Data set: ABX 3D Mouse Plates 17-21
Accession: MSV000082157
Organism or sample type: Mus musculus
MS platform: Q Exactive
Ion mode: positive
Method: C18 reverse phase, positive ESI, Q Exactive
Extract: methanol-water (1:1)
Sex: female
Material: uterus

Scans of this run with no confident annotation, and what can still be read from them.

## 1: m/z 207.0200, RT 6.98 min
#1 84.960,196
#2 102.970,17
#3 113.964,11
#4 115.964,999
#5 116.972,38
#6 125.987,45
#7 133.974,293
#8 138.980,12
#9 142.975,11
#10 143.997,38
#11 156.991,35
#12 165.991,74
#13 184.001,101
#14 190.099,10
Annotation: Reads as inorganic or metal-containing ion. Confidence 0.80.

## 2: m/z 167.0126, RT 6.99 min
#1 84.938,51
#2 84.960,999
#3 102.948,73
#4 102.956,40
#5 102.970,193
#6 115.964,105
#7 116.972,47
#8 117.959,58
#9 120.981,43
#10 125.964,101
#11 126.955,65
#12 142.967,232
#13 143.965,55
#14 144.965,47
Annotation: Reads as inorganic or metal-containing ion. Confidence 0.80.

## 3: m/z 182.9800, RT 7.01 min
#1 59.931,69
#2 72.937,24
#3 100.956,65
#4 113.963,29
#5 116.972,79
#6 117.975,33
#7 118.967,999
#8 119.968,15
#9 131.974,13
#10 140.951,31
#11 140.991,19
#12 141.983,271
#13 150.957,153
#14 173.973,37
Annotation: Reads as inorganic or metal-containing ion. Confidence 0.80.

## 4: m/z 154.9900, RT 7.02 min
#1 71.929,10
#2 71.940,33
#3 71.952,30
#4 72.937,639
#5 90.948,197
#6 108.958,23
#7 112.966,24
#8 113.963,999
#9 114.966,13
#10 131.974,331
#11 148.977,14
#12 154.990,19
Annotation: Reads as inorganic or metal-containing ion. Confidence 0.80.

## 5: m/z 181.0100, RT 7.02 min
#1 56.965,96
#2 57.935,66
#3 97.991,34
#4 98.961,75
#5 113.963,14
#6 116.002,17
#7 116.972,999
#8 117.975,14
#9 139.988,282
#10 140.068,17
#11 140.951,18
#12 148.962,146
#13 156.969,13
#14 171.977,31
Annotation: Reads as inorganic or metal-containing ion. Confidence 0.80.

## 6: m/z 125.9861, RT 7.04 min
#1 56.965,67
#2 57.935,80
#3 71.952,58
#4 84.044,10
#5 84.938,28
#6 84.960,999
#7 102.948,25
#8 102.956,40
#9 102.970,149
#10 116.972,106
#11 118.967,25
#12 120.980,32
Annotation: Reads as inorganic or metal-containing ion. Confidence 0.80.

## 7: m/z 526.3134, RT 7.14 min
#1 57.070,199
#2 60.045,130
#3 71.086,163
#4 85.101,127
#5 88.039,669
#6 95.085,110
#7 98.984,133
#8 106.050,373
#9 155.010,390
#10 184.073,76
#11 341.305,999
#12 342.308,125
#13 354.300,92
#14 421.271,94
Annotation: A weak lead: LPS 18:0, C24H48NO9P, [M+H]+. Confidence 0.69.
Peak assignments: m/z 57.070 C4H9+ | m/z 60.045 C2H6NO+ | m/z 71.086 C5H11+ | m/z 85.101 C6H13+ | m/z 88.039 C3H6NO2+ | m/z 95.085 C7H11+ | m/z 98.984 H4O4P+ | m/z 106.050 C3H8NO3+ | m/z 155.010 C3H8O5P+ | m/z 184.073 C5H15NO4P+ | m/z 341.305 C21H41O3+ (C3H8NO6P lost) | m/z 354.300 C21H40NO3+ (C3H9O6P lost) | m/z 421.271 C21H42O6P+ (C3H7NO3 lost)

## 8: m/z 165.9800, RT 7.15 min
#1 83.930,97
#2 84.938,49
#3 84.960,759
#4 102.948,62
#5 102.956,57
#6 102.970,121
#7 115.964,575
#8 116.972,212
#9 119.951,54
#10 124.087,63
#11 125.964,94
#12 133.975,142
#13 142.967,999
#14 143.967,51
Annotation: Reads as inorganic or metal-containing ion. Confidence 0.80.

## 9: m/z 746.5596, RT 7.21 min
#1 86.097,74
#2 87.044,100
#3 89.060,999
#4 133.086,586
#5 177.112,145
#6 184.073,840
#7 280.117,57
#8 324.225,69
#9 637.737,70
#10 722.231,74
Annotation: Low-mass fragments fit 133.086 C6H13O3+, 89.060 C4H9O2+, 87.044 C4H7O2+, 86.097 C5H12N+. No formula scored well. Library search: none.

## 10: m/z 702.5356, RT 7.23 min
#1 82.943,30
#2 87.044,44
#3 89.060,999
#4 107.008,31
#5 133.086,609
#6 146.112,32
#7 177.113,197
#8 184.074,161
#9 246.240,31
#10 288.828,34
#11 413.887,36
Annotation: Likely formula C35H72O12 ([M+NH4]+, ion C35H76NO12+). Confidence 0.84.
Chance of each structure for C35H72O12 [M+NH4]+: CCCCCCCCCCCCCOCCOCCOCCOCCOCCOCCOCCOCCOCCOCCOCCO: 0.46 | CC(C)CCCCCCCCCCOCCOCCOCCOCCOCCOCCOCCOCCOCCOCCOCCO: 0.04 | something else: 0.50
Peak assignments: m/z 87.044 C4H7O2+ | m/z 89.060 C4H9O2+ | m/z 133.086 C6H13O3+ | m/z 177.113 C8H17O4+

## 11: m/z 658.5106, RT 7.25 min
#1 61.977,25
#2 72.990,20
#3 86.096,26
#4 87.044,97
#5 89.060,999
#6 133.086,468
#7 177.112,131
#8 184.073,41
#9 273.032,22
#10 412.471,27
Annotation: Likely formula C33H68O11 ([M+NH4]+, ion C33H72NO11+). Confidence 0.78.
Chance of each structure for C33H68O11 [M+NH4]+: C13-Alcohol-10-ethoxylate, CCCCCCCCCCCCCOCCOCCOCCOCCOCCOCCOCCOCCOCCOCCO: 0.23 | CCCCCCCCCCCC(C)OCCOCCOCCOCCOCCOCCOCCOCCOCCOCCO: 0.20 | CC(C)CCCCCCCCCCOCCOCCOCCOCCOCCOCCOCCOCCOCCOCCO: 0.05 | something else: 0.52
Peak assignments: m/z 87.044 C4H7O2+ | m/z 89.060 C4H9O2+ | m/z 133.086 C6H13O3+ | m/z 177.112 C8H17O4+

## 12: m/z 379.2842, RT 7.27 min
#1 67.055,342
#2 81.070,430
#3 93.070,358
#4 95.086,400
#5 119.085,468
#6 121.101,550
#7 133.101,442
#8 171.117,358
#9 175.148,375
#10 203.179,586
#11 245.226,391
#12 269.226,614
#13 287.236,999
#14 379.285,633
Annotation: Likely formula C23H38O4 ([M+H]+, ion C23H39O4+). Confidence 0.99.
Peak assignments: m/z 67.055 C5H7+ | m/z 81.070 C6H9+ | m/z 93.070 C7H9+ | m/z 95.086 C7H11+ | m/z 119.085 C9H11+ | m/z 121.101 C9H13+ | m/z 133.101 C10H13+ | m/z 171.117 C13H15+ | m/z 175.148 C13H19+ | m/z 203.179 C15H23+ (C8H16O4 lost) | m/z 245.226 C18H29+ (C5H10O4 lost) | m/z 269.226 C20H29+ (C3H10O4 lost) | m/z 287.236 C20H31O+ (C3H8O3 lost) | m/z 379.285 C23H39O4+ precursor

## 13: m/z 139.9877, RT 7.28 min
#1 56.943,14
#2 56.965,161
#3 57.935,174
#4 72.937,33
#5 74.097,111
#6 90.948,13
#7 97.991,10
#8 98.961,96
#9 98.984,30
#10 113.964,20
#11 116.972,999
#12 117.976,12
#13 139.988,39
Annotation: Reads as inorganic or metal-containing ion. Confidence 0.80.

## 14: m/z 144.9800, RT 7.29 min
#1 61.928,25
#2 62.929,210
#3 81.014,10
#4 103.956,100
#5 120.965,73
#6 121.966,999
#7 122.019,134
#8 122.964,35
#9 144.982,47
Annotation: Reads as inorganic or metal-containing ion. Confidence 0.80.

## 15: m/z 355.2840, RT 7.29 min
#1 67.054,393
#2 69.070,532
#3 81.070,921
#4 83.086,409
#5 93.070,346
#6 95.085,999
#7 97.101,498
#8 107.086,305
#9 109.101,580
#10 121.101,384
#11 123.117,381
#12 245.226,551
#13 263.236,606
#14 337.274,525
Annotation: Likely formula C21H38O4 ([M+H]+, ion C21H39O4+). Confidence 0.94.
Peak assignments: m/z 67.054 C5H7+ | m/z 69.070 C5H9+ | m/z 81.070 C6H9+ | m/z 83.086 C6H11+ | m/z 93.070 C7H9+ | m/z 95.085 C7H11+ | m/z 97.101 C7H13+ | m/z 107.086 C8H11+ | m/z 109.101 C8H13+ | m/z 121.101 C9H13+ | m/z 123.117 C9H15+ | m/z 245.226 C18H29+ (C3H10O4 lost) | m/z 263.236 C18H31O+ (C3H8O3 lost) | m/z 337.274 C21H37O3+ (H2O lost)

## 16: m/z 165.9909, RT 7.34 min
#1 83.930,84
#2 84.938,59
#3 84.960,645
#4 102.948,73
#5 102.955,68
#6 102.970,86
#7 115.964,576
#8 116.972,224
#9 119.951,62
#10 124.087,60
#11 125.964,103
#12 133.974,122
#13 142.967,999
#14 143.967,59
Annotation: Reads as inorganic or metal-containing ion. Confidence 0.80.

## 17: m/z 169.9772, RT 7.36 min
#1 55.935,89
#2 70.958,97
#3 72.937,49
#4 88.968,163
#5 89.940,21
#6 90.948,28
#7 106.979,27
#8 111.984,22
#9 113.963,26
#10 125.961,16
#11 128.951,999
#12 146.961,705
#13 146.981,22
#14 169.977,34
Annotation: Reads as inorganic or metal-containing ion. Confidence 0.80.

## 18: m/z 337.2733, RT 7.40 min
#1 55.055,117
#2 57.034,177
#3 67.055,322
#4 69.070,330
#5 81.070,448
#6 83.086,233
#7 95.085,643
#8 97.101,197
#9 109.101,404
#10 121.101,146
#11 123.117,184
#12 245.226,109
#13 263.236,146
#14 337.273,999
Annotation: Likely the lipid MG 18:2 (C21H38O4, [M+H-H2O]+). Confidence 0.70.
Peak assignments: m/z 55.055 C4H7+ | m/z 57.034 C3H5O+ | m/z 67.055 C5H7+ | m/z 69.070 C5H9+ | m/z 81.070 C6H9+ | m/z 83.086 C6H11+ | m/z 95.085 C7H11+ | m/z 97.101 C7H13+ | m/z 109.101 C8H13+ | m/z 121.101 C9H13+ | m/z 123.117 C9H15+ | m/z 245.226 C18H29+ (C3H8O3 lost) | m/z 263.236 C18H31O+ (C3H6O2 lost) | m/z 337.273 C21H37O3+ precursor

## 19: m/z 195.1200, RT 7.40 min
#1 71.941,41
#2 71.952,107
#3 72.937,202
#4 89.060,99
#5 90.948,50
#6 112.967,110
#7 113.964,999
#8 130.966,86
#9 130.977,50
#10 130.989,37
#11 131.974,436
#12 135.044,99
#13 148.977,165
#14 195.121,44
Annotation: Ion formula probably C11H16NO2+. The selected precursor is its M+1 isotope peak.

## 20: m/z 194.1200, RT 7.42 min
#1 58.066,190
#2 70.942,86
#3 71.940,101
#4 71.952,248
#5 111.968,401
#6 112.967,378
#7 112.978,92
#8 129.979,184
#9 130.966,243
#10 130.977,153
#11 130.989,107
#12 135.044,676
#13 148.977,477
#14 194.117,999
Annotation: Likely formula C11H15NO2 ([M+H]+, ion C11H16NO2+). Some main peaks are unassigned, so the spectrum may be mixed.

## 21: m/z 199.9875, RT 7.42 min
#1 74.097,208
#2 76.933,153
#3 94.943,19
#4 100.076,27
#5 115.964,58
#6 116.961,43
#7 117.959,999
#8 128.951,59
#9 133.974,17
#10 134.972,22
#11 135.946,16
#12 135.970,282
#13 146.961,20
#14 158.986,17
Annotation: Reads as inorganic or metal-containing ion. Confidence 0.80.

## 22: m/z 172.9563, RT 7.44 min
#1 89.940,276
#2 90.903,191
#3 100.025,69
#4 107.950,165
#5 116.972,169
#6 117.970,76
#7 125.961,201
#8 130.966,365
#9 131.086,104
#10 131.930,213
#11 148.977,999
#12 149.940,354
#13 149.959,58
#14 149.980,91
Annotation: Reads as inorganic or metal-containing ion. Confidence 0.80.

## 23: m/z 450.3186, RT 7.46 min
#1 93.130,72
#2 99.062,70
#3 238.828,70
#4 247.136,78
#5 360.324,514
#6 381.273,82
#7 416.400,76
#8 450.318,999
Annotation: Likely the lipid CAR 17:1;O (C24H45NO5, [M+Na]+). This ion alone may not settle the call. Confidence 0.88.

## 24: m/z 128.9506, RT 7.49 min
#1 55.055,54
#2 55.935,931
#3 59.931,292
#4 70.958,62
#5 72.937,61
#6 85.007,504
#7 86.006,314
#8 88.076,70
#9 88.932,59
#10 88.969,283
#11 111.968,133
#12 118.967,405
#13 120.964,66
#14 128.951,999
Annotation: Reads as inorganic or metal-containing ion. Confidence 0.80.

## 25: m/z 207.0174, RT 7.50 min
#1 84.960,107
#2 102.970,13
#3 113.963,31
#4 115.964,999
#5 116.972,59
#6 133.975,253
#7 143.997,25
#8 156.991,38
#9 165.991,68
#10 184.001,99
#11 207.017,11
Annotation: Reads as inorganic or metal-containing ion. Confidence 0.80.

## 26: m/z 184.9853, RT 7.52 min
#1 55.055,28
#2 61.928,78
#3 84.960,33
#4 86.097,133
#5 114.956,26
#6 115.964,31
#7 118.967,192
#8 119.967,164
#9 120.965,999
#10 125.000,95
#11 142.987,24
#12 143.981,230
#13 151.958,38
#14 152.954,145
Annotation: Reads as inorganic or metal-containing ion. Confidence 0.80.

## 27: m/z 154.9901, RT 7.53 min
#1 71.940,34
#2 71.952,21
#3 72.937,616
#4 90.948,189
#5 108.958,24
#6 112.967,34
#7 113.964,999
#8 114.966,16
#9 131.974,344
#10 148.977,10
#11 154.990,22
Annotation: Reads as inorganic or metal-containing ion. Confidence 0.80.

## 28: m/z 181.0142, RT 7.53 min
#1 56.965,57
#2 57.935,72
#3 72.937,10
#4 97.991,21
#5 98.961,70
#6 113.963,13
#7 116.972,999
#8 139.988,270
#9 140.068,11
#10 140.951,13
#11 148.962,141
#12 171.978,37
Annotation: Reads as inorganic or metal-containing ion. Confidence 0.80.

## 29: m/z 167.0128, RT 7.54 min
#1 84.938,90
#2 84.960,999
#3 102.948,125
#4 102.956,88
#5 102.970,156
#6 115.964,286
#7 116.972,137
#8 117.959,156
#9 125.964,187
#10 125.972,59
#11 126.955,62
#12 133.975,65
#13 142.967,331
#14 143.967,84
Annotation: Reads as inorganic or metal-containing ion. Confidence 0.80.
